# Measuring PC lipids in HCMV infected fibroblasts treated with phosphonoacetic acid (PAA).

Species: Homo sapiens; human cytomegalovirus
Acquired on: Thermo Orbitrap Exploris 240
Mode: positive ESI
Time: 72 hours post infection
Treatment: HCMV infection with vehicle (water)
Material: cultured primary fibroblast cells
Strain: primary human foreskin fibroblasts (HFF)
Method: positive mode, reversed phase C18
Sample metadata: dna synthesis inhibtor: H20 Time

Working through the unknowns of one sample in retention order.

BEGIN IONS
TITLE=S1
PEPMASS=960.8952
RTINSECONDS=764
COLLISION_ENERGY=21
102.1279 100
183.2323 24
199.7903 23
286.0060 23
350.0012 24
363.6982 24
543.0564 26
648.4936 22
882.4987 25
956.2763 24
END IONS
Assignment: Tentative composition C61H118NO6+. Much of the strong signal is not assigned to this ion.

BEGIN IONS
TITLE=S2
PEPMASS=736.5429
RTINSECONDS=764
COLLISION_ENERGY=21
88.9513 3
495.2654 3 C35H36NaO+
551.3282 9 C39H44NaO+
607.3909 11 C43H52NaO+
663.4550 11 C47H60NaO+ (loss of C4H11N)
736.5425 100 C51H71NNaO+ (precursor)
END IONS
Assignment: Tentative composition C51H71NNaO+. A better scan would help confirm this.

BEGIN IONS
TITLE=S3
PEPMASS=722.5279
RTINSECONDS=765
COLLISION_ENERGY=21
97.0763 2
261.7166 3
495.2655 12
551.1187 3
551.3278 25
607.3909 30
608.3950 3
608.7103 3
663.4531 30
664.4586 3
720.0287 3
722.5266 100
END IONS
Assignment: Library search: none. No confident formula. Neutral losses: C3H9N to 663.4531.

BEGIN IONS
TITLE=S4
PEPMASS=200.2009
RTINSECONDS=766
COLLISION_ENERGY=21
140.1433 33 C9H18N+ (loss of C3H8O)
200.2008 100 C12H26NO+ (precursor)
END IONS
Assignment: Likely formula C12H25NO ([M+H]+, ion C12H26NO+).

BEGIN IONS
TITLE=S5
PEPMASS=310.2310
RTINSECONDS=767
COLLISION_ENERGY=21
125.1074 26 C7H13N2+
203.0851 9
207.1856 56 C13H23N2+
310.2311 100 C17H32N3S+ (precursor)
END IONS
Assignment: [M+H]+ of C17H31N3S; best candidate, uncertain: N,N'-dicyclohexylthiomorpholine-4-carboximidamide, C1CCC(N=C(NC2CCCCC2)N2CCSCC2)CC1. A better scan would help confirm this.
Candidates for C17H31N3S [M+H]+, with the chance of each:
  N,N'-dicyclohexylthiomorpholine-4-carboximidamide, C1CCC(N=C(NC2CCCCC2)N2CCSCC2)CC1: 52%
  other: 48%

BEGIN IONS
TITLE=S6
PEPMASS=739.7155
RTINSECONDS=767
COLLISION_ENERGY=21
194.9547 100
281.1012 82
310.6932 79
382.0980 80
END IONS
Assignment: Tentative composition C50H92NO2+. What was isolated is the M+1 isotope of that ion.

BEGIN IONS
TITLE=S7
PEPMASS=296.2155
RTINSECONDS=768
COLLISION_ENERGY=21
125.1073 20 C7H13N2+
207.1856 41 C13H23N2+ (loss of C3H7NS)
296.2155 100 C16H30N3S+ (precursor)
END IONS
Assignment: Tentative composition C16H30N3S+.

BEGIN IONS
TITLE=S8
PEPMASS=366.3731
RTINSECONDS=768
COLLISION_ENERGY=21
65.8867 1
138.9676 1
202.0900 2
284.2946 10 C18H38NO+ (loss of C6H10)
344.8185 1
352.1697 1
366.3731 100 C24H48NO+ (precursor)
END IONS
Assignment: Tentative composition C24H48NO+.
Candidates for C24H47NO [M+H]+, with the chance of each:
  N-cyclohexyloctadecanamide, CCCCCCCCCCCCCCCCCC(=O)NC1CCCCC1: 12%
  other: 88%

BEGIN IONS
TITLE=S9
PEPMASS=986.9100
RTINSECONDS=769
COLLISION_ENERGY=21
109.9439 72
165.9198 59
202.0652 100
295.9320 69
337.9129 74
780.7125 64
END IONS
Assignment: Tentative composition C63H120NO6+. A better scan would help confirm this.

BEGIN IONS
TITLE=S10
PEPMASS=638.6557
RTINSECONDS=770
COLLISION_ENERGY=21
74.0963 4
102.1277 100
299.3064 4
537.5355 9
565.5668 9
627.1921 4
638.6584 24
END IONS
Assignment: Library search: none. Formula candidates: C40H84N3O2+ (62% of fragment height). Assuming C40H84N3O2+: peaks explained: 565.5668 C36H73N2O2+, 537.5355 C34H69N2O2+, 299.3064 C18H39N2O+, 102.1277 C6H16N+, 74.0963 C4H12N+.

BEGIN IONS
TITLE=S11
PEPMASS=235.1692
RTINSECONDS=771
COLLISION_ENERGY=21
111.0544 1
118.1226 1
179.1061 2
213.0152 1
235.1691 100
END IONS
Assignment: Tentative composition C15H23O2+.

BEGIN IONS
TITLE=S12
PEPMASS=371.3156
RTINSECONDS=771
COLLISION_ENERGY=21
71.0855 24 C5H11+
73.0467 20
91.0573 15
111.0441 40 C6H7O2+
129.0546 100 C6H9O3+
147.0652 47 C6H11O4+
210.1926 9
214.2647 11
223.2819 11
243.9705 11
259.1898 16 C14H27O4+
285.0093 37
295.8991 10
313.8735 12
328.0146 11
355.0700 57
356.0708 11
368.1239 12
371.3159 36 C22H43O4+ (precursor)
END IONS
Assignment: Ion formula C22H43O4+; adduct and structure open. A better scan would help confirm this.

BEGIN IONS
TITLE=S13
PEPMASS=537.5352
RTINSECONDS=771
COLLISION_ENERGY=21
67.0054 2
78.9599 2
86.9135 2
103.9002 2
220.8052 2
281.2949 23 C18H37N2+
282.2792 46 C18H36NO+
299.3056 35 C18H39N2O+
532.4650 2
537.5349 100 C34H69N2O2+ (precursor)
END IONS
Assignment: Likely N-[2-(hexadecanoylamino)ethyl]hexadecanamide, CCCCCCCCCCCCCCCC(=O)NCCNC(=O)CCCCCCCCCCCCCCC or a close isomer (C34H68N2O2, [M+H]+). Likely class: Fatty Acyls.
Candidates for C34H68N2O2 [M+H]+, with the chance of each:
  N-[2-(hexadecanoylamino)ethyl]hexadecanamide, CCCCCCCCCCCCCCCC(=O)NCCNC(=O)CCCCCCCCCCCCCCC: 72%
  2-hexyl-N-[2-(2-hexyldecanoylamino)ethyl]decanamide, CCCCCCCCC(CCCCCC)C(=O)NCCNC(=O)C(CCCCCC)CCCCCCCC: 4%
  other: 24%

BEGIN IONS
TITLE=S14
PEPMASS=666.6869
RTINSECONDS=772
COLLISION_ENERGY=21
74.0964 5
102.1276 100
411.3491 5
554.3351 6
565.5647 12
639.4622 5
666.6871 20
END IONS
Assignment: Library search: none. Formula candidates: C42H88N3O2+ (55% of fragment height).

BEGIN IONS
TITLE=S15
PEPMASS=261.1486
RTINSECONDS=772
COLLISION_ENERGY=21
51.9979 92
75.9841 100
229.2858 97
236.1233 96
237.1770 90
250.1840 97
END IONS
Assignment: Ion formula C16H21O3+; adduct and structure open. Another ion of the same compound would help confirm this.

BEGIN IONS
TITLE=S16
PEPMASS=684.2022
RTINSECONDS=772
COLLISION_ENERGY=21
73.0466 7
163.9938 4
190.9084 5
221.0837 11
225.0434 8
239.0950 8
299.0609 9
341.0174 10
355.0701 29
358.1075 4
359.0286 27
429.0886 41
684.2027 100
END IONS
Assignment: Likely siloxane background ion.
